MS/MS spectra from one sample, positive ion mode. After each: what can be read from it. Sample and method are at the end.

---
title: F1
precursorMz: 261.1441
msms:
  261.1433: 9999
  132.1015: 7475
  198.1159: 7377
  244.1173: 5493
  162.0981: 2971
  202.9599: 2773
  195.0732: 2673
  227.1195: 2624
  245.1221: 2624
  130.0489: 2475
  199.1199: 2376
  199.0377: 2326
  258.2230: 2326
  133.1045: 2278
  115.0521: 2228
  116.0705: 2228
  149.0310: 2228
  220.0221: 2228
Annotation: Ion formula probably C11H21N2O5+. Some main peaks are unassigned, so the spectrum may be mixed. Eluted at 1.5 min.

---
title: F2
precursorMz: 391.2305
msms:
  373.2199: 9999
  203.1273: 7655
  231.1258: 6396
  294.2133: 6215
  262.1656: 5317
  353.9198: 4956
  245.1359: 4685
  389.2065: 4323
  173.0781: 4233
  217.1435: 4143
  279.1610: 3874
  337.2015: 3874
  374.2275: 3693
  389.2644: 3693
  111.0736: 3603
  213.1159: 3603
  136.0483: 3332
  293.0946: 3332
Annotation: Ion formula probably C15H31N6O6+. (p = 0.58). Eluted at 4.0 min.
Peak assignments: 373.2199: C15H29N6O5+ loss of H2O; 337.2015: C15H25N6O3+ loss of 3 H2O; 294.2133: C11H28N5O4+ loss of C4H3NO2; 245.1359: C8H17N6O3+
Structure candidates for C15H30N6O6 [M+H]+, most likely first: OCCN(CCO)c1nc(N(CCO)CCO)nc(N(CCO)CCO)n1 0.43; none of these 0.57

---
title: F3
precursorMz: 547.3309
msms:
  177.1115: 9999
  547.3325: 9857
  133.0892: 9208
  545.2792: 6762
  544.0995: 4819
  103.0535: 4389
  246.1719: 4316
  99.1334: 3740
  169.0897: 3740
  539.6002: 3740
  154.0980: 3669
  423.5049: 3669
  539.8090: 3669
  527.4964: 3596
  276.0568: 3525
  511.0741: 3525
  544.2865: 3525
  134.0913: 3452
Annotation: Likely dodecaethylene glycol, OCCOCCOCCOCCOCCOCCOCCOCCOCCOCCOCCOCCO (C24H50O13, [M+H]+). Some main peaks are unassigned, so the spectrum may be mixed. Eluted at 3.0 min.

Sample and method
Organism: Homo sapiens
Acquired on: maXis
Preparation in this study: Skin swabs extracted in 50% ethanol, analysed by LC-MS/MS on a Bruker maXis qTOF.
Study design: Skin swab samples were collected from 17 facial spots of one volunteer every day for 10 days to map the skin surface chemistry over time. Beauty products used by the subject were also analysed to relate skin molecules to product exposure.
This injection: material: facial skin swab; time: day 9
Data set: 3D molecular analysis of skin surface Time Course -man-Face. MS/MS Data
